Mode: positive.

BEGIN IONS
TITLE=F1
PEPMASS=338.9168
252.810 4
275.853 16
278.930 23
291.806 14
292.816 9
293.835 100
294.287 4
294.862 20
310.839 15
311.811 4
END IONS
Reads as inorganic or metal-containing ion. Observed at 18.9 min.

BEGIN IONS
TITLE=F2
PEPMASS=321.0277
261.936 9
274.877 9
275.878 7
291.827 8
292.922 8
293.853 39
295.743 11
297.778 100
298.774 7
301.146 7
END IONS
Reads as inorganic or metal-containing ion. Observed at 19.0 min.

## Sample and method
Organism: Fungi
Mass spectrometer: amaZon X
Study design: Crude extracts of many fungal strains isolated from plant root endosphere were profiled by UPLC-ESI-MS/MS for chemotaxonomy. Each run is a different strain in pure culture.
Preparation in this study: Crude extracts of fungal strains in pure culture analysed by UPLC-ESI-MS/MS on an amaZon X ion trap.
Sample metadata: method: UPLC-ESI-MS/MS, amaZon X; setting: root endosphere isolate; material: crude extract of pure fungal culture
Study: Metabolomics-based chemotaxonomy of root endophytic fungi - UPLC-ESI-MS/MS dataset
Keywords: Endophytes, Fungi
